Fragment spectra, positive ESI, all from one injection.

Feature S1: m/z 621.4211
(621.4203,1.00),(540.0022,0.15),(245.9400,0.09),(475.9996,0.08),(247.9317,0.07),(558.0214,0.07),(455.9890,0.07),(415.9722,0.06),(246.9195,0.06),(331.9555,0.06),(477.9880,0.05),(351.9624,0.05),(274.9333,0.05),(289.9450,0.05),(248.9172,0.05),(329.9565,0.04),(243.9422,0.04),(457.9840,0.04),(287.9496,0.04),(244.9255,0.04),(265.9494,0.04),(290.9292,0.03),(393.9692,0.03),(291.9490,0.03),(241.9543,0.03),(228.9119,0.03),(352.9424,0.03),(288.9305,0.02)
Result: Ion formula C30H62NaO11+; adduct and structure open. Another ion of the same compound would help confirm this. Eluted at 4.8 min.

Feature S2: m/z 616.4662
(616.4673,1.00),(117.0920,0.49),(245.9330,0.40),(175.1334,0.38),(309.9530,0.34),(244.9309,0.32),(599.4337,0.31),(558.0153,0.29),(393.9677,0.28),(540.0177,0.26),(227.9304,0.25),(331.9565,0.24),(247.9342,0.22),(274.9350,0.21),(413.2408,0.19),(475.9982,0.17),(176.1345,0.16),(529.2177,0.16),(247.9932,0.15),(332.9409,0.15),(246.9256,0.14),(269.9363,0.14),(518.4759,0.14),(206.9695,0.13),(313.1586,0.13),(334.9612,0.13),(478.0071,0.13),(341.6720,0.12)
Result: Ion formula C30H66NO11+; adduct and structure open. This scan alone may not settle the call. Much of the strong signal is not assigned to this ion. Eluted at 4.8 min.

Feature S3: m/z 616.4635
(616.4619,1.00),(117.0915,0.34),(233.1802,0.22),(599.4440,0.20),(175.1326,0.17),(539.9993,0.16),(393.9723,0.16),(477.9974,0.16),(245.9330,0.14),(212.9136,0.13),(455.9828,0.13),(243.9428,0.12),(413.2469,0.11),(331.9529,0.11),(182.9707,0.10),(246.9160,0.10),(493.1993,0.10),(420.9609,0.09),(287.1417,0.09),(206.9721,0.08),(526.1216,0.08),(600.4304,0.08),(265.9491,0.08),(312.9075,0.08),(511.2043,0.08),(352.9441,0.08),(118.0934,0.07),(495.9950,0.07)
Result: Ion formula C30H66NO11+; adduct and structure open. This scan alone may not settle the call. Eluted at 4.9 min.

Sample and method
Source: Homo sapiens
Mass spectrometer: impact
Sample: method: C18 reverse phase, ESI positive, Maxis Impact HD; clinical group: healthy; extract: ethanol-water (9:1); time: day 24; material: feces
Project: Malawi Legume Study
